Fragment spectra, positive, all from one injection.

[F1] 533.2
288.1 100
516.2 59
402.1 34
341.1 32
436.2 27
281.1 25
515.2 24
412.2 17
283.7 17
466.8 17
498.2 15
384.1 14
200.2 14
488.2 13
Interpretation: Tentative composition C29H33N4O6+. This scan alone may not settle the call. Estimated probability 0.74. tR 146 s.

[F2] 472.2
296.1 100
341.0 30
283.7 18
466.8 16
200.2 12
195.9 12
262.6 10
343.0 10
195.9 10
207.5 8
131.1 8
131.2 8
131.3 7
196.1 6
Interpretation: Tentative composition C21H30NO11+. This scan alone may not settle the call. Estimated probability 0.70. tR 155 s.

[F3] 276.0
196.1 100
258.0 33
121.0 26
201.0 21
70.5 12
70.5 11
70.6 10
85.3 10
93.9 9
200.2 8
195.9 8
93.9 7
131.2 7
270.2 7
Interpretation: C9H10NO7S+; most likely C9H9NO7S as [M+H]+. No structure assigned. This scan alone may not settle the call. Estimated probability 0.77. tR 156 s.
Candidates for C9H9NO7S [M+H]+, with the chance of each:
  4-Hydroxyhippuric acid sulfate, O=C(O)CNC(=O)c1cccc(OS(=O)(=O)O)c1, p=0.13
  none of these, p=0.87

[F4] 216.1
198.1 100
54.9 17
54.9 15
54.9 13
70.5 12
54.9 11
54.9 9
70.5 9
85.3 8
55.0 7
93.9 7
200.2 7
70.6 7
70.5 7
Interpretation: Tentative composition C9H14NO5+. This scan alone may not settle the call. Estimated probability 0.85. tR 164 s.

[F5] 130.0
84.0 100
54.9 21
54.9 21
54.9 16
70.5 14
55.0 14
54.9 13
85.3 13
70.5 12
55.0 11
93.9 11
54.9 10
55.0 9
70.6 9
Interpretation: Composition C5H8NO3+; not identified further. This scan alone may not settle the call. tR 167 s.

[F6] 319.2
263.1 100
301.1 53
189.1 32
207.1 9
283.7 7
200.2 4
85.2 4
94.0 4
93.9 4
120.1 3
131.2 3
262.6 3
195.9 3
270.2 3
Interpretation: Tentative composition C18H23O5+. This spectrum alone may not be enough to confirm it. tR 175 s.

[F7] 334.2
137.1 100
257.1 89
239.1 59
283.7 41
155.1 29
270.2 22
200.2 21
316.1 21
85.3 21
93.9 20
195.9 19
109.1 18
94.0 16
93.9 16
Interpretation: Tentative composition C15H28NO7+. This scan alone may not settle the call. tR 176 s.

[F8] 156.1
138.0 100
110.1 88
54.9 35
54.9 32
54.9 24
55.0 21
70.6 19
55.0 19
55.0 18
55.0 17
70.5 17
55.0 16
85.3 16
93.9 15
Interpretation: Composition C6H10N3O2+; not identified further. This scan alone may not settle the call. tR 200 s.

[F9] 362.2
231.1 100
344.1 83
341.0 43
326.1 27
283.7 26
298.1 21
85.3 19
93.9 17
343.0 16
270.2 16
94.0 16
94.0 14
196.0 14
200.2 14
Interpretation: Tentative composition C14H24N3O8+. This scan alone may not settle the call. tR 202 s.

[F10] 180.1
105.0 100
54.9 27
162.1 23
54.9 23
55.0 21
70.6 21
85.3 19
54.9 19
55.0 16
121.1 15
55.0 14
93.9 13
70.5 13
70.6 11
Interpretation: Composition C9H10NO3+; not identified further. Another ion of the same compound would help confirm this. tR 210 s.

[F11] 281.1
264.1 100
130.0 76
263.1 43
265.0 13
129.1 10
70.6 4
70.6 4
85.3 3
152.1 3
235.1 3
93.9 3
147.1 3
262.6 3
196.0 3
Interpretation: C13H17N2O5+; most likely C13H16N2O5 as [M+H]+. No structure assigned. Likely class: Carboxylic acids and derivatives. This scan alone may not settle the call. Estimated probability 0.88. tR 214 s.

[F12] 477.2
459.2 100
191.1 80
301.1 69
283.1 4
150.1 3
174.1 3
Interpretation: Tentative composition C22H30NaO10+. This scan alone may not settle the call. Estimated probability 0.75. tR 237 s.

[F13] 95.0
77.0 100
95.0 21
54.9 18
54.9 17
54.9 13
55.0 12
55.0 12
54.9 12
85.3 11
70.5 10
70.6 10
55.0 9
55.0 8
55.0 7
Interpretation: Tentative composition C6H7O+. This scan alone may not settle the call. tR 284 s.

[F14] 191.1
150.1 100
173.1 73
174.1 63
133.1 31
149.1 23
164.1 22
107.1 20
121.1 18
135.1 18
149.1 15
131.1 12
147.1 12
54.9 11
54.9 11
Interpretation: Tentative composition C8H11N6+. This scan alone may not settle the call. tR 296 s.

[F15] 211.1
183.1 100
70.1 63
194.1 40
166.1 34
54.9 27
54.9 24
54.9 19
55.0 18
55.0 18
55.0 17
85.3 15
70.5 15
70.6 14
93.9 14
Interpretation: Tentative composition C11H19N2O2+. This scan alone may not settle the call. tR 329 s.

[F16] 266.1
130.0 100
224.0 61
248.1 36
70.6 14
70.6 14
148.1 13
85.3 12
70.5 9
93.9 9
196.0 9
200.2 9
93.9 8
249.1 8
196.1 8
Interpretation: Tentative composition C13H16NO5+. This scan alone may not settle the call. Estimated probability 0.88. tR 331 s.

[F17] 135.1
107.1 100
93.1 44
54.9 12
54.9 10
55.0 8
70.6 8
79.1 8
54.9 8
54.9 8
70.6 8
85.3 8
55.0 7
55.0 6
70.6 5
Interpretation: Composition C10H15+; not identified further. This scan alone may not settle the call. Estimated probability 0.94. tR 388 s.

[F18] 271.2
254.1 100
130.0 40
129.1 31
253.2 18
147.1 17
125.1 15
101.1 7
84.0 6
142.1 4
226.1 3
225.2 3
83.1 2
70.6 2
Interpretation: A weak lead: FA 8:1 amide of glutamine, C13H22N2O4, [M+H]+. This scan alone may not settle the call. Estimated probability 0.64. tR 391 s.

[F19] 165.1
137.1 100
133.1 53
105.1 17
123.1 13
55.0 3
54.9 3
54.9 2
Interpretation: Tentatively Isoeugenol, CC=Cc1ccc(O)c(OC)c1 or a related isomer (C10H12O2, [M+H]+). This scan alone may not settle the call. Estimated probability 0.63. tR 407 s.
Candidates, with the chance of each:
  Isoeugenol, CC=Cc1ccc(O)c(OC)c1 as [M+H]+, p=0.29
  4-(1-hydroxypropyl)-2-methoxyphenol, CCC(O)c1ccc(O)c(OC)c1 as [M+H-H2O]+, p=0.08
  4-[(2S)-2-hydroxypropyl]-2-methoxyphenol, COc1cc(CC(C)O)ccc1O as [M+H-H2O]+, p=0.04
  2-methoxy-5-[(E)-prop-1-enyl]phenol, CC=Cc1ccc(OC)c(O)c1 as [M+H]+, p=0.03
  none of these, p=0.56

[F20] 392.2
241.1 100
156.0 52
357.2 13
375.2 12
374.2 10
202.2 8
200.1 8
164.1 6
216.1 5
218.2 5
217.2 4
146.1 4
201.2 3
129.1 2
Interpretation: [M+H]+ of C20H29N3O3S; best candidate, uncertain: CC(C)CN(CC(O)C(N)Cc1ccccc1)S(=O)(=O)c1ccc(N)cc1. Likely class: Benzene and substituted derivatives. This scan alone may not settle the call. Estimated probability 0.66. tR 418 s.
Candidates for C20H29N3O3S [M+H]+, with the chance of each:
  CC(C)CN(CC(O)C(N)Cc1ccccc1)S(=O)(=O)c1ccc(N)cc1, p=0.66
  none of these, p=0.34

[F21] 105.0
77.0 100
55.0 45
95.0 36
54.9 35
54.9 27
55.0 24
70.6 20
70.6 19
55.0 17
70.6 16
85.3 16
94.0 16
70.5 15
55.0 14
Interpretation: Tentative composition C7H5O+. May be an in-source fragment. tR 428 s.

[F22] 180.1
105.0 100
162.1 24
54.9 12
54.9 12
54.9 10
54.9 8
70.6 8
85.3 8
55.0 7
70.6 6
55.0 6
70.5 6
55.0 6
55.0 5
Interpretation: Likely Hippuric acid, O=C(O)CNC(=O)c1ccccc1 (C9H9NO3, [M+H]+). Likely class: Benzene and substituted derivatives. This scan alone may not settle the call. Estimated probability 0.74. tR 493 s.
Candidates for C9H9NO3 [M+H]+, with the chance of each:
  Hippuric acid, O=C(O)CNC(=O)c1ccccc1, p=0.74
  none of these, p=0.26

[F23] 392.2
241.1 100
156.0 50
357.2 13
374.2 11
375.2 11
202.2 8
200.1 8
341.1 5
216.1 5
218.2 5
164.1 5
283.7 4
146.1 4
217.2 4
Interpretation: [M+H]+ of C20H29N3O3S; best candidate, uncertain: CC(C)CN(CC(O)C(N)Cc1ccccc1)S(=O)(=O)c1ccc(N)cc1. Likely class: Benzene and substituted derivatives. This scan alone may not settle the call. Estimated probability 0.64. tR 496 s.
Candidates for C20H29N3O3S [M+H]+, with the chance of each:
  CC(C)CN(CC(O)C(N)Cc1ccccc1)S(=O)(=O)c1ccc(N)cc1, p=0.64
  none of these, p=0.36

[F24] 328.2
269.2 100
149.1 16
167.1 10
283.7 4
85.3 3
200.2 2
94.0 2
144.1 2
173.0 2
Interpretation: Tentative composition C18H34NO4+. This scan alone may not settle the call. Estimated probability 0.82. tR 513 s.

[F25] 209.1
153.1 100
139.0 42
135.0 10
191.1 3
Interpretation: Composition C12H17O3+; not identified further. This scan alone may not settle the call. Estimated probability 0.93. tR 515 s.
Candidates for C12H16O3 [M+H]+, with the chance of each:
  Primin, CCCCCC1=CC(=O)C=C(OC)C1=O, p=0.11
  none of these, p=0.89

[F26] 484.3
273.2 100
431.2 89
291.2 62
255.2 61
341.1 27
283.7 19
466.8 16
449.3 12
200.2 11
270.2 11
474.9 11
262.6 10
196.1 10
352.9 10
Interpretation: Tentatively Androsterone glucuronide, CC12CCC3C(CCC4CC(OC5OC(C(=O)O)C(O)C(O)C5O)CCC43C)C1CCC2=O or a related isomer (C25H38O8, [M+NH4]+). Likely class: Steroids and steroid derivatives. This scan alone may not settle the call. Estimated probability 0.51. tR 523 s.
Candidates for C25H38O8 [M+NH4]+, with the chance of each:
  Androsterone glucuronide, CC12CCC3C(CCC4CC(OC5OC(C(=O)O)C(O)C(O)C5O)CCC43C)C1CCC2=O, p=0.51
  5alpha-dihydrotestosterone 17-O-(beta-glucuronate), CC12CCC(=O)CC1CCC1C2CCC2(C)C(OC3OC(C(=O)O)C(O)C(O)C3O)CCC12, p=0.12
  CC12CCC3C(CCC4CC(OC(=O)C5OC(O)C(O)C(O)C5O)CCC43C)C1CCC2=O, p=0.06
  none of these, p=0.31

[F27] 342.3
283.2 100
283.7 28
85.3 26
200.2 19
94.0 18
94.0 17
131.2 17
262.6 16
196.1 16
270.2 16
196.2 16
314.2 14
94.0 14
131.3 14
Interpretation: Composition C19H36NO4+; not identified further. This scan alone may not settle the call. tR 545 s.

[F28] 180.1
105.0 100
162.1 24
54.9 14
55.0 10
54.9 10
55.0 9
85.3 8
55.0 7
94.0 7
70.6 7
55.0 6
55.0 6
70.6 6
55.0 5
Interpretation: [M+H]+ of C9H9NO3; best candidate, uncertain: Hippuric acid, O=C(O)CNC(=O)c1ccccc1. This scan alone may not settle the call. Estimated probability 0.57. tR 548 s.
Candidates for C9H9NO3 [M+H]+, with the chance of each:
  Hippuric acid, O=C(O)CNC(=O)c1ccccc1, p=0.57
  none of these, p=0.43

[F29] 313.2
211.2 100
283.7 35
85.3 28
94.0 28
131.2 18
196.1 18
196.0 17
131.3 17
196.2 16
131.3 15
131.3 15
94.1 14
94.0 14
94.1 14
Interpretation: Tentative composition C18H33O4+. This scan alone may not settle the call. tR 585 s.

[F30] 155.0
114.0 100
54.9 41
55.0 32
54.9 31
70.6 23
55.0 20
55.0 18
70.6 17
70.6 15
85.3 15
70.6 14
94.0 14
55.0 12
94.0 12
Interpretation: Reads as inorganic or metal-containing ion. This scan alone may not settle the call. Estimated probability 0.74. tR 682 s.

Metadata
Organism: Homo sapiens
MS platform: LTQ Orbitrap
Study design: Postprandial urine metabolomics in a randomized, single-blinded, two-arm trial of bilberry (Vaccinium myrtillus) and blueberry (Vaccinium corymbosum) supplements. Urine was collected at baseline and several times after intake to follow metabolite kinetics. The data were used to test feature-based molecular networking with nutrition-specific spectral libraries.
Material: urine
Method: positive ionization, DDA, LTQ Orbitrap
Treatment: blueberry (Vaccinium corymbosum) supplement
Time: 0 min
Project: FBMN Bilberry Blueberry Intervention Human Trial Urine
